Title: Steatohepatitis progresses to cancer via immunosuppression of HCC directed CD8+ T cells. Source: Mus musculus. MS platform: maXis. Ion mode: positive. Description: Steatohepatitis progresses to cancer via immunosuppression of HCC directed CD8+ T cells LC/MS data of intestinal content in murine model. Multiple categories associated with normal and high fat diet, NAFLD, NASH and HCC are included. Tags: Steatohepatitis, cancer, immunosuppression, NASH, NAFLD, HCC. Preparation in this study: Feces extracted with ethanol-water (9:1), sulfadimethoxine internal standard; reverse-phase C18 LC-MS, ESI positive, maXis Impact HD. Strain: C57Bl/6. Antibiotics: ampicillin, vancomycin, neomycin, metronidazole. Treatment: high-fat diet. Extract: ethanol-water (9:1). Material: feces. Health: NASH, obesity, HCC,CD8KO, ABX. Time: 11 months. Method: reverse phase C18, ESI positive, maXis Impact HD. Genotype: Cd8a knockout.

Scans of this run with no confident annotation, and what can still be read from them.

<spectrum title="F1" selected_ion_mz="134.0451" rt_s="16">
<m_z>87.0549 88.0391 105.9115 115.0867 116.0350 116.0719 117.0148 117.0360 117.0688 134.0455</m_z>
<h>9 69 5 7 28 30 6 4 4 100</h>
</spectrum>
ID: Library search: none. No formula scored well. Losses from the precursor: H2O to 116.0350, CH2O2 to 88.0391. Small ions: 88.0391 C3H6NO2+.

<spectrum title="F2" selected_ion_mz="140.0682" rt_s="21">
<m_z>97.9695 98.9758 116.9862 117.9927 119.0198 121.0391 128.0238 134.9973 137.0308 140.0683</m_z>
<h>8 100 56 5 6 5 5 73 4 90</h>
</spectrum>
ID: Best ion formula, uncertain: C5H11NNaO2+. This ion alone may not settle the call. Much of the strong signal is not assigned to this ion.

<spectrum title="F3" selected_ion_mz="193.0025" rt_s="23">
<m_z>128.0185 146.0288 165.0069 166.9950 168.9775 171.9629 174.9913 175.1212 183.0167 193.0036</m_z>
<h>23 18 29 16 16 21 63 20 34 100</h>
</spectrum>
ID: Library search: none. No formula scored well. Losses from the precursor: H2O to 174.9913, CO to 165.0069.

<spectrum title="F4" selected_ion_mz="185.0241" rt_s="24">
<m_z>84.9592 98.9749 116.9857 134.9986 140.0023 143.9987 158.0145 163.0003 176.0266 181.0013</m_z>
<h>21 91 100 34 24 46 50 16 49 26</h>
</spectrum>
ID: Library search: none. No formula scored well. Losses from the precursor: HCN to 158.0145, CH3NO to 140.0023.

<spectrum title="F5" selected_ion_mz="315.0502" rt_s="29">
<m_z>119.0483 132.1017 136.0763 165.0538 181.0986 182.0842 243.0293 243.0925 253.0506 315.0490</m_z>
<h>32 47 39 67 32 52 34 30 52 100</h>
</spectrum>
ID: Best ion formula, uncertain: C16H11O7+. Much of the strong signal is not assigned to this ion.

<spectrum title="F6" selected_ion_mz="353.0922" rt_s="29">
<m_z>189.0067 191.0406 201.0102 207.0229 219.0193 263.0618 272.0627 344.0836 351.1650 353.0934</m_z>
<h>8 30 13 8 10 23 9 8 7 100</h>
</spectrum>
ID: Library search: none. Ranked ion formulas (unconfirmed): C14H17N4O5S+, score 0.15. Losses from the precursor: C6H10O5 to 191.0406.

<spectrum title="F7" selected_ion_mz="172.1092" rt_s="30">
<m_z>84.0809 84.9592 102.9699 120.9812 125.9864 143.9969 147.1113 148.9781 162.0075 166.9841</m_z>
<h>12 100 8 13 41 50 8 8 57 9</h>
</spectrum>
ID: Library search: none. No formula scored well. Small ions: 84.0809 C5H10N+.

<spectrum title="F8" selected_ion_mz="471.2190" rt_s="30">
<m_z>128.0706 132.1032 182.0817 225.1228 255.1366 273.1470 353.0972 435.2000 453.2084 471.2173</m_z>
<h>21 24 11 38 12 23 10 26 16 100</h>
<annotation>"C6H10NO2+" "C6H14NO2+" "C9H12NO3+" "C11H17N2O3+" "C17H19O2+" "" "" "C18H31N2O10+ (loss of 2 H2O)" "C18H33N2O11+ (loss of H2O)" "precursor"</annotation>
</spectrum>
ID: Ion formula C18H35N2O12+; adduct and structure open. This scan alone may not settle the call.

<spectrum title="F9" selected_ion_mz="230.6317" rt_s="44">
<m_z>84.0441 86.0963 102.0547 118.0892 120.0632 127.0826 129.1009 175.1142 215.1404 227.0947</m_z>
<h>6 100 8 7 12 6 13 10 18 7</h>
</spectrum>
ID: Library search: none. No formula scored well.

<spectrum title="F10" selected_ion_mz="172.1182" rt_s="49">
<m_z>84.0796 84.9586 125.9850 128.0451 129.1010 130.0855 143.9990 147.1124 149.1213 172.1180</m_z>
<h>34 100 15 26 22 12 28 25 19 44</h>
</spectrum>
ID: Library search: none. No formula scored well.

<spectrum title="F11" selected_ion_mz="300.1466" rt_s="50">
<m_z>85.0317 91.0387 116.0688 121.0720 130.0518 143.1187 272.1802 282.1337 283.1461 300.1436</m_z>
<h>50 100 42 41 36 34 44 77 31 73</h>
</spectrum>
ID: Best ion formula, uncertain: C14H22NO6+. This scan alone may not settle the call.

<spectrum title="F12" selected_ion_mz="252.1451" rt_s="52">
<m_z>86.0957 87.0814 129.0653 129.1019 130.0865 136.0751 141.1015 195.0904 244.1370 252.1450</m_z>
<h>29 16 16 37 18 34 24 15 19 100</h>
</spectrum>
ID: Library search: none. No formula scored well. Small ions: 86.0957 C5H12N+.

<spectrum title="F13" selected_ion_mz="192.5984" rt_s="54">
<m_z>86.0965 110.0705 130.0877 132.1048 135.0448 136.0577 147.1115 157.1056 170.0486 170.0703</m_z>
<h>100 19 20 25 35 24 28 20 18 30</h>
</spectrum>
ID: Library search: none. No formula scored well.

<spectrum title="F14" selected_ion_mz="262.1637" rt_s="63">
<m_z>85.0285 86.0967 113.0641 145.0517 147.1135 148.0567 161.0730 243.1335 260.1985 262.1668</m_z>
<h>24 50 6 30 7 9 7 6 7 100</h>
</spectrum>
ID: Best ion formula, uncertain: C12H24NO5+. This scan alone may not settle the call.

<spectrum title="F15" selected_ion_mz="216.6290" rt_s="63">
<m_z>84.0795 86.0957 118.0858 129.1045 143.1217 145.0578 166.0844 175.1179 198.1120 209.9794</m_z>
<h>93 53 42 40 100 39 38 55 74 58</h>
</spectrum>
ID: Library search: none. No formula scored well.

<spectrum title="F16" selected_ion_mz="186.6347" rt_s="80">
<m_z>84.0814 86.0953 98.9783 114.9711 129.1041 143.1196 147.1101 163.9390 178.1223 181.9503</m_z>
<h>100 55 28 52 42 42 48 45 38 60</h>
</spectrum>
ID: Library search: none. No formula scored well.

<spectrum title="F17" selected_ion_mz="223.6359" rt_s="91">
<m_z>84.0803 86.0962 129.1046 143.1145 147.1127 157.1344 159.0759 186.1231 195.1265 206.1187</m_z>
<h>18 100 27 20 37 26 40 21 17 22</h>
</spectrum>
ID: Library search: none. No formula scored well.

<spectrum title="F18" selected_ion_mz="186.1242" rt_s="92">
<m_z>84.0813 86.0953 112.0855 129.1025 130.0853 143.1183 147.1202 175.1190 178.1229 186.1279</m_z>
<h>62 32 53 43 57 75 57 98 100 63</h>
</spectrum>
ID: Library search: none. No formula scored well. Losses from the precursor: HNCO to 143.1183. Small ions: 86.0953 C5H12N+, 84.0813 C5H10N+.

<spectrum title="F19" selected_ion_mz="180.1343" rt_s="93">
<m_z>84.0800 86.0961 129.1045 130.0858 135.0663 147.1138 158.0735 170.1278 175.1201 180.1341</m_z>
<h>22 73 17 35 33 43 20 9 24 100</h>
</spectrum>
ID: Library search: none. Ranked ion formulas (unconfirmed): C6H18N3O3+, score 0.08. Small ions: 86.0961 C5H12N+, 84.0800 C5H10N+.

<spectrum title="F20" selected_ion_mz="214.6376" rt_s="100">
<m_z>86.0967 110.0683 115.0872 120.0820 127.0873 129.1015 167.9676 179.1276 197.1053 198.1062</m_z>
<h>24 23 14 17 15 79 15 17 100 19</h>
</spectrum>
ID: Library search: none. No formula scored well.

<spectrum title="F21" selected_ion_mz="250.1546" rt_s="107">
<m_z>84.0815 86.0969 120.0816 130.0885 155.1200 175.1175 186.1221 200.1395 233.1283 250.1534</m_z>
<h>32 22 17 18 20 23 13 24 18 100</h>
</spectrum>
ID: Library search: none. No formula scored well. Losses from the precursor: NH3 to 233.1283. Small ions: 86.0969 C5H12N+, 84.0815 C5H10N+.

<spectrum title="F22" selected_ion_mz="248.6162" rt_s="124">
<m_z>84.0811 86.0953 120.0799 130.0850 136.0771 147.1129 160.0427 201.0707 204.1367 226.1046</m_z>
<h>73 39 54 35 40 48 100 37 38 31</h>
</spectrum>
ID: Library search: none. No formula scored well.

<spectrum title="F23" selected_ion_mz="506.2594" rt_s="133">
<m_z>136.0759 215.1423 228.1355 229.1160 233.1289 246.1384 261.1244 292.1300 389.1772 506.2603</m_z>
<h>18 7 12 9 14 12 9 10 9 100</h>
<annotation>"C8H10NO+" "C15H19O+" "" "" "C13H17N2O2+" "" "" "C14H18N3O4+" "" "precursor"</annotation>
</spectrum>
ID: Best ion formula, uncertain: C24H36N5O7+. This spectrum alone may not be enough to confirm it.

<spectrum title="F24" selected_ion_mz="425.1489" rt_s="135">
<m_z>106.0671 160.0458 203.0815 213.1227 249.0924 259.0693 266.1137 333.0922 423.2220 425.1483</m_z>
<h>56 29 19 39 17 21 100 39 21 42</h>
<annotation>"C4H12NS+" "" "C11H11N2O2+" "C10H17N2O3+" "" "" "C12H16N3O4+" "C16H17N2O4S+ (loss of C2H8N2O2)" "" "precursor"</annotation>
</spectrum>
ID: C18H25N4O6S+; most likely C18H24N4O6S as [M+H]+. No structure assigned. This scan alone may not settle the call.
Ranked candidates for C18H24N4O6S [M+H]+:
  CC1(C)SC(C(NC(=O)C(N)c2ccccc2)C(=O)NCC(=O)O)NC1C(=O)O (in silico) 0.18
  not listed 0.82

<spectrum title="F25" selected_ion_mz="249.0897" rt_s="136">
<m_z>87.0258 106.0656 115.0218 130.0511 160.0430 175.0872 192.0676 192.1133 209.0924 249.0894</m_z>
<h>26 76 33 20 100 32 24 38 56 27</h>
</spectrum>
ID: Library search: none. No formula scored well. Small ions: 106.0656 C7H8N+.

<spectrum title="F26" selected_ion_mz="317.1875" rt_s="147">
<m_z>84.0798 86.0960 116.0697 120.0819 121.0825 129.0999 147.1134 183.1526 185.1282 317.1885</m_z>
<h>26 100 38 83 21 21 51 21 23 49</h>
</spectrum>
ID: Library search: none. No formula scored well. Small ions: 116.0697 C5H10NO2+, 86.0960 C5H12N+, 84.0798 C5H10N+.

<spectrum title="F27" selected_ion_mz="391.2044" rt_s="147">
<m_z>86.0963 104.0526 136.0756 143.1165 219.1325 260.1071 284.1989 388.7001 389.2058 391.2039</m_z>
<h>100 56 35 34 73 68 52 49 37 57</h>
<annotation>"C5H12N+" "C4H10NS+" "C8H10NO+" "C7H15N2O+" "C9H19N2O4+" "C10H18N3O3S+" "C14H26N3O3+" "" "" "precursor"</annotation>
</spectrum>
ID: C16H31N4O5S+; most likely C16H30N4O5S as [M+H]+. No structure assigned. This scan alone may not settle the call.

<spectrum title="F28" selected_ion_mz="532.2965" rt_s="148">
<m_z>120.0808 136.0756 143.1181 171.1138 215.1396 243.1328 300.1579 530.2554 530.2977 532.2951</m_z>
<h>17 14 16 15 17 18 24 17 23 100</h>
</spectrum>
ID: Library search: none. No formula scored well.

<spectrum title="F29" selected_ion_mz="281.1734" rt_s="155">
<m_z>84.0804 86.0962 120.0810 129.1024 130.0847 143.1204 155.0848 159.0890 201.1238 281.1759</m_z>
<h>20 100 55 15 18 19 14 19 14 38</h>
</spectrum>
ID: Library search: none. No formula scored well. Small ions: 86.0962 C5H12N+, 84.0804 C5H10N+.

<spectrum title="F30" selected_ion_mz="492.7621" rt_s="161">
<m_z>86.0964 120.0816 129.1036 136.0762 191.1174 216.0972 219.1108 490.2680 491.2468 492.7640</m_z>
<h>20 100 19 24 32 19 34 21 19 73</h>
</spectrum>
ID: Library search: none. No formula scored well. Small ions: 129.1036 C6H13N2O+, 86.0964 C5H12N+.
